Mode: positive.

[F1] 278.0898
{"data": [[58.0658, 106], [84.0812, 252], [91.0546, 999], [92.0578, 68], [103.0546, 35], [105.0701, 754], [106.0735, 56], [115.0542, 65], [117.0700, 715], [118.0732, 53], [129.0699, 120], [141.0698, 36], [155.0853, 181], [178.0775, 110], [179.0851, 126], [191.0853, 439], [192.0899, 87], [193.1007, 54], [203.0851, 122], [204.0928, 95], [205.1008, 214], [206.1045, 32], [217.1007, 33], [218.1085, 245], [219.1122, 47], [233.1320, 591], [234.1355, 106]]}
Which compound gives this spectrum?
By mass alone: 155.0853 C12H11+, 129.0699 C10H9+, 117.0700 C9H9+, 115.0542 C9H7+, 105.0701 C8H9+, 91.0546 C7H7+, 84.0812 C5H10N+, 58.0658 C3H8N+. Possible markers: 91.0546 (benzyl or tropylium), 84.0812 (lysine or pipecolate immonium). No confident formula. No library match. Eluted at 2.6 min.

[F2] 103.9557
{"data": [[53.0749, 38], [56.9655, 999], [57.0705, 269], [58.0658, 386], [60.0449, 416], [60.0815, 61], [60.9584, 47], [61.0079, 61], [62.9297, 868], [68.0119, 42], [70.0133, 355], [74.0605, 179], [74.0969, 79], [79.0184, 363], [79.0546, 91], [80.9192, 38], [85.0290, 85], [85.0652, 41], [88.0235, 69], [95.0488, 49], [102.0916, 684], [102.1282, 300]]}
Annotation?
No confident formula. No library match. Eluted at 2.6 min.

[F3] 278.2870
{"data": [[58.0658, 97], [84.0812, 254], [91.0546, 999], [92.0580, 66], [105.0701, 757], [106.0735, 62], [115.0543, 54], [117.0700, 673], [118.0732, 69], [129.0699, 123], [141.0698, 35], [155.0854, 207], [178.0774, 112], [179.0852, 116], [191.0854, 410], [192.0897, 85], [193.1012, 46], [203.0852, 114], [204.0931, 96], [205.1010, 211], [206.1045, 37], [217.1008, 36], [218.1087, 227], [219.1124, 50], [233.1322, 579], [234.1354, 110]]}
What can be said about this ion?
No confident formula. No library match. Eluted at 2.6 min.

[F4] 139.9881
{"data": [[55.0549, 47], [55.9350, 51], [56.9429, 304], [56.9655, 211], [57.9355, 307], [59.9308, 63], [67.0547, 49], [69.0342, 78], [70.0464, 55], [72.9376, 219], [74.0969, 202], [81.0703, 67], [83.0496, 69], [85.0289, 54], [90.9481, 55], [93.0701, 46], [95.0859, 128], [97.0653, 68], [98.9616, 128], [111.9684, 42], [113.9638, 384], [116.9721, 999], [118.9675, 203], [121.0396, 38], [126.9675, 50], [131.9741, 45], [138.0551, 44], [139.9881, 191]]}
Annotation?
Reads as inorganic or metal-containing ion. Estimated probability 0.80. Eluted at 2.6 min.

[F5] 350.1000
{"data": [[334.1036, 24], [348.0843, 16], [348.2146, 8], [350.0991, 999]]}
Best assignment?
Best ion formula, uncertain: C18H17NNaO5+. Eluted at 2.6 min.

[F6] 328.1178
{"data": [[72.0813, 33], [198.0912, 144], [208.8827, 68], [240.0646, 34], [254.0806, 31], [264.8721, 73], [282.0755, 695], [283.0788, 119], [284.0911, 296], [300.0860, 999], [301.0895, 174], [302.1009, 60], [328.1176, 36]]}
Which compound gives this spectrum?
Best ion formula, uncertain: C18H18NO5+. This ion alone may not settle the call. Eluted at 2.6 min.

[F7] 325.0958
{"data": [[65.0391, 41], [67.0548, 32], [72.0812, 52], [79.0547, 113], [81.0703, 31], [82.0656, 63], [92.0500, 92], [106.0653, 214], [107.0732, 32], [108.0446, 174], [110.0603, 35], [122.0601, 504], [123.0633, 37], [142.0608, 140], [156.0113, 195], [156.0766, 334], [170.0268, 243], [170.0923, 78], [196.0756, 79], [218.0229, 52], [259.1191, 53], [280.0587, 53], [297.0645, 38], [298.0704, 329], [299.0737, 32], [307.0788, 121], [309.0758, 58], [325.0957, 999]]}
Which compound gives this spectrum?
Best ion formula, uncertain: C13H17N4O4S+. A better scan would help confirm this. Estimated probability 0.69. Eluted at 2.6 min.
Peaks: m/z 325.0957 C13H17N4O4S+ precursor; m/z 259.1191 C13H15N4O2+; m/z 218.0229 C6H8N3O4S+; m/z 170.0923 C7H12N3O2+; m/z 170.0268 C7H8NO2S+; m/z 156.0766 C6H10N3O2+; m/z 156.0113 C6H6NO2S+; m/z 142.0608 C5H8N3O2+; m/z 122.0601 C7H8NO+; m/z 110.0603 C6H8NO+; m/z 108.0446 C6H6NO+; m/z 106.0653 C7H8N+; m/z 92.0500 C6H6N+; m/z 82.0656 C5H8N+; m/z 81.0703 C6H9+; m/z 79.0547 C6H7+; m/z 72.0812 C4H10N+; m/z 67.0548 C5H7+; m/z 65.0391 C5H5+

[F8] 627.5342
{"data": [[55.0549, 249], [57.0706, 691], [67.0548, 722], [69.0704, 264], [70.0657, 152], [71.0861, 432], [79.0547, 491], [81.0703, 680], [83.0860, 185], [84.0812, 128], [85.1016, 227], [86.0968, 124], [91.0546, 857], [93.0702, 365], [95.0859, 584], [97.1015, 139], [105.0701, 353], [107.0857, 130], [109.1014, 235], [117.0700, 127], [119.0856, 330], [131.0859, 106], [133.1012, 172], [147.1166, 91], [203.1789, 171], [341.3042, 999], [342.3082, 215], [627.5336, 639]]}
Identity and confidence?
By mass alone: 147.1166 C11H15+, 133.1012 C10H13+, 131.0859 C10H11+, 119.0856 C9H11+, 117.0700 C9H9+, 109.1014 C8H13+, 107.0857 C8H11+, 105.0701 C8H9+, 97.1015 C7H13+, 95.0859 C7H11+, 93.0702 C7H9+, 91.0546 C7H7+, 86.0968 C5H12N+, 85.1016 C6H13+, 84.0812 C5H10N+, 83.0860 C6H11+, 81.0703 C6H9+, 79.0547 C6H7+, 71.0861 C5H11+, 70.0657 C4H8N+, 69.0704 C5H9+, 67.0548 C5H7+. Possible markers: 91.0546 (benzyl or tropylium), 70.0657 (proline immonium). No confident formula. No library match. Eluted at 2.6 min.

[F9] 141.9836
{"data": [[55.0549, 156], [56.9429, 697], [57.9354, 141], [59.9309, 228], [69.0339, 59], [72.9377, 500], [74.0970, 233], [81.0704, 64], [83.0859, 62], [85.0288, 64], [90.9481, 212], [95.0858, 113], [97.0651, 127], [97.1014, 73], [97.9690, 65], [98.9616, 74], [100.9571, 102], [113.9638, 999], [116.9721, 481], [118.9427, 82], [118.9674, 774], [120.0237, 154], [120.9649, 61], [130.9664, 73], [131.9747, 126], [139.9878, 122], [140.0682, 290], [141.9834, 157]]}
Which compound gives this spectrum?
Reads as inorganic or metal-containing ion. Estimated probability 0.80. Eluted at 2.6 min.

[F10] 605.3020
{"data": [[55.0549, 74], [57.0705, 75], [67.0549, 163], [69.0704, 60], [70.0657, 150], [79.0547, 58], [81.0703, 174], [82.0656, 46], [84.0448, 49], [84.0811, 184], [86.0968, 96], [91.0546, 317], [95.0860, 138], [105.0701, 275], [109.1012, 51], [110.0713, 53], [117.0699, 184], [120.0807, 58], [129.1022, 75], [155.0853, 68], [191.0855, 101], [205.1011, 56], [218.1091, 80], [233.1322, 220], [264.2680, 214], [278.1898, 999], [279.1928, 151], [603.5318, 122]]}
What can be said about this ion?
By mass alone: 155.0853 C12H11+, 129.1022 C6H13N2O+, 120.0807 C8H10N+, 117.0699 C9H9+, 110.0713 C5H8N3+, 109.1012 C8H13+, 105.0701 C8H9+, 95.0860 C7H11+, 91.0546 C7H7+, 86.0968 C5H12N+, 84.0811 C5H10N+, 81.0703 C6H9+, 79.0547 C6H7+, 70.0657 C4H8N+, 69.0704 C5H9+, 67.0549 C5H7+, 57.0705 C4H9+, 55.0549 C4H7+. Possible markers: 91.0546 (benzyl or tropylium), 84.0811 (lysine or pipecolate immonium). No confident formula. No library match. Eluted at 2.6 min.

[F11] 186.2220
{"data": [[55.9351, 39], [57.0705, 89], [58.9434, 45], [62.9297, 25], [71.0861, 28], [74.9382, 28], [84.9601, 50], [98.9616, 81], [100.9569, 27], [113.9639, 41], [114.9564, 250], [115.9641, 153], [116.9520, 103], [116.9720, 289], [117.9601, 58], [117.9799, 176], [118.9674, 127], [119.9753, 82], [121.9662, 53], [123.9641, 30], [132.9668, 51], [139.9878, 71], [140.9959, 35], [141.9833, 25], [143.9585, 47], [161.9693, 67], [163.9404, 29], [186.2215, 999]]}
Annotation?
Best ion formula, uncertain: C12H28N+. A better scan would help confirm this. Much of the strong signal is not assigned to this ion. Eluted at 2.6 min.

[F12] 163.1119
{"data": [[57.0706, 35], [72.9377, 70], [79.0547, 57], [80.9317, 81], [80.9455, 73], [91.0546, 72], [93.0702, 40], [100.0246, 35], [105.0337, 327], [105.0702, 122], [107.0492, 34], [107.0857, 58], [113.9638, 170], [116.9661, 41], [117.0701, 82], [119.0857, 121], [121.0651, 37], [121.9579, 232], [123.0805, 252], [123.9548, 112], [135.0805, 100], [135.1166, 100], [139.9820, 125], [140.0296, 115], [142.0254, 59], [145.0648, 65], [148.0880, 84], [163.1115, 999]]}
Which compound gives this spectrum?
C11H15O+; most likely C11H14O as [M+H]+. No structure assigned. Estimated probability 0.74. Eluted at 2.7 min.
Peaks: m/z 163.1115 C11H15O+ precursor; m/z 148.0880 C10H12O+•; m/z 135.1166 C10H15+; m/z 135.0805 C9H11O+; m/z 123.0805 C8H11O+; m/z 121.0651 C8H9O+; m/z 119.0857 C9H11+; m/z 117.0701 C9H9+; m/z 107.0857 C8H11+; m/z 107.0492 C7H7O+; m/z 105.0702 C8H9+; m/z 105.0337 C7H5O+; m/z 93.0702 C7H9+; m/z 91.0546 C7H7+; m/z 79.0547 C6H7+; m/z 57.0706 C4H9+

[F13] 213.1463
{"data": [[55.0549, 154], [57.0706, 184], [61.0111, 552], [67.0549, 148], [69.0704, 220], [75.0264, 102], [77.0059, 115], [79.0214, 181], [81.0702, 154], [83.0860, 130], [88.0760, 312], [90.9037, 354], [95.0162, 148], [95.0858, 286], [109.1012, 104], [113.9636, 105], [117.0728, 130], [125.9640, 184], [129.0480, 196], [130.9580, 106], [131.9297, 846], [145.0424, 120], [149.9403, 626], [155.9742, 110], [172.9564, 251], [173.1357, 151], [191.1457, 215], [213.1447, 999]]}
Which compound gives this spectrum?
No confident formula. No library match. Eluted at 2.7 min.

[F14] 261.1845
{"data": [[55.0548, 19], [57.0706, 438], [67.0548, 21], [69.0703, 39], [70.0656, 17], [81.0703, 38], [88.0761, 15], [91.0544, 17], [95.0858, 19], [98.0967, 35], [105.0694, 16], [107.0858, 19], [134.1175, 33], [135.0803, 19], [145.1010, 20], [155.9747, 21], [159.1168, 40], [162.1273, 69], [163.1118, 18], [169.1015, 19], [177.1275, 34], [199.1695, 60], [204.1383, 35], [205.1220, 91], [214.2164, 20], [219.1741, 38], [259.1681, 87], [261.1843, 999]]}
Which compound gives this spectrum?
Best ion formula, uncertain: C17H25O2+. Estimated probability 0.71. Eluted at 2.7 min.
Peaks: m/z 261.1843 C17H25O2+ precursor; m/z 219.1741 C15H23O+; m/z 205.1220 C13H17O2+; m/z 177.1275 C12H17O+; m/z 163.1118 C11H15O+; m/z 159.1168 C12H15+; m/z 145.1010 C11H13+; m/z 135.0803 C9H11O+; m/z 107.0858 C8H11+; m/z 95.0858 C7H11+; m/z 81.0703 C6H9+; m/z 69.0703 C5H9+; m/z 67.0548 C5H7+; m/z 57.0706 C4H9+; m/z 55.0548 C4H7+

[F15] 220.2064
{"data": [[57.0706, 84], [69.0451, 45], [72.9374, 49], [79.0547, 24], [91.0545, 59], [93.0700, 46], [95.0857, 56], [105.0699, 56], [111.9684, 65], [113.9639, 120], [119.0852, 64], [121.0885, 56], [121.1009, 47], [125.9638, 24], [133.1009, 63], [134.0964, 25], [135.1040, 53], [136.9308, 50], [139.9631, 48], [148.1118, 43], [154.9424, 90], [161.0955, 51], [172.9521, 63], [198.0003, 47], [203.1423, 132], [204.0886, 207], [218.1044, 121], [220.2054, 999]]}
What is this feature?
Best ion formula, uncertain: C15H26N+. Eluted at 2.7 min.

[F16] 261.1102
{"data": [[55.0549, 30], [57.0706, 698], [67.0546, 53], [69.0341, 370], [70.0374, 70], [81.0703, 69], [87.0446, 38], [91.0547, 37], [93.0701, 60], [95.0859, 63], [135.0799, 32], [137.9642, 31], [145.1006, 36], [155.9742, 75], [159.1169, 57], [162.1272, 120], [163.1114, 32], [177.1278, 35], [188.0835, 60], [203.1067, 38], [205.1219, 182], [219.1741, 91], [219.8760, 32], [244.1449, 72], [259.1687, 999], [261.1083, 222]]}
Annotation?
Best ion formula, uncertain: C13H18NaO4+. A better scan would help confirm this. Estimated probability 0.75. Eluted at 2.7 min.
Peaks: m/z 261.1083 C13H18NaO4+ precursor; m/z 159.1169 C12H15+; m/z 95.0859 C7H11+; m/z 93.0701 C7H9+; m/z 81.0703 C6H9+; m/z 69.0341 C4H5O+; m/z 67.0546 C5H7+; m/z 57.0706 C4H9+

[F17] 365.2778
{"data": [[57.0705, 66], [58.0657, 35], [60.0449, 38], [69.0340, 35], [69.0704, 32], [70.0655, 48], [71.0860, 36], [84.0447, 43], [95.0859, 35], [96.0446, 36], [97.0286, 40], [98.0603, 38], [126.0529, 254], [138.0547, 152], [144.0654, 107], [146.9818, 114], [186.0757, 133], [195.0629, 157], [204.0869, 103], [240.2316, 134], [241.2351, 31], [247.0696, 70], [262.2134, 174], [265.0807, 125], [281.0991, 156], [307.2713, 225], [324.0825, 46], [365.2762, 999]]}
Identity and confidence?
Tentatively Lauramidopropyl betaine, CCCCCCCCCCCC(=O)NCCC[N+](C)(C)CC(=O)[O-] or a related isomer (C19H38N2O3, [M+Na]+). Eluted at 2.7 min.

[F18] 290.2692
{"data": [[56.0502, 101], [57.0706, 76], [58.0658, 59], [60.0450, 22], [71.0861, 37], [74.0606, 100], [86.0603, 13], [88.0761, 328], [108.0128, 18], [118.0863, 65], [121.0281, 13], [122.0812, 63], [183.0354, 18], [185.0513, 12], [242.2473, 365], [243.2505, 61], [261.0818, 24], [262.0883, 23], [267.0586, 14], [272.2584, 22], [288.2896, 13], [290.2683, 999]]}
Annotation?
C16H36NO3+; most likely C16H35NO3 as [M+H]+. No structure assigned. Class: Organonitrogen compounds. Estimated probability 0.89. Eluted at 2.7 min.
Peaks: m/z 290.2683 C16H36NO3+ precursor; m/z 272.2584 C16H34NO2+; m/z 242.2473 C15H32NO+; m/z 122.0812 C4H12NO3+; m/z 118.0863 C5H12NO2+; m/z 88.0761 C4H10NO+; m/z 74.0606 C3H8NO+; m/z 71.0861 C5H11+; m/z 60.0450 C2H6NO+; m/z 58.0658 C3H8N+; m/z 57.0706 C4H9+; m/z 56.0502 C3H6N+
Ranked candidates for C16H35NO3 [M+H]+: N,N-bis(2-hydroxyethyl)dodecan-1-amine oxide, CCCCCCCCCCCC[N+]([O-])(CCO)CCO: 0.49; other: 0.51

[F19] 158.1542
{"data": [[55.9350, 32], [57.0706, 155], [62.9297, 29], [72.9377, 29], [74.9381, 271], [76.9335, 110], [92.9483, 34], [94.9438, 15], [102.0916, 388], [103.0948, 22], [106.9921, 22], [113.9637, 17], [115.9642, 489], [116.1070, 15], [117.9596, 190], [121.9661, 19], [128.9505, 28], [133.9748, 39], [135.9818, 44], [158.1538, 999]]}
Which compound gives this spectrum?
Composition C9H20NO+; not identified further. A better scan would help confirm this. Eluted at 2.7 min.

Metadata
Acquired on: Q Exactive Plus
Preparation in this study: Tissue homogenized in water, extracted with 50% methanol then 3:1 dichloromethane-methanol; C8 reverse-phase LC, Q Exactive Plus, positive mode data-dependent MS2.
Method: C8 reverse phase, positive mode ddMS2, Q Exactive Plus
Run type: standard
Data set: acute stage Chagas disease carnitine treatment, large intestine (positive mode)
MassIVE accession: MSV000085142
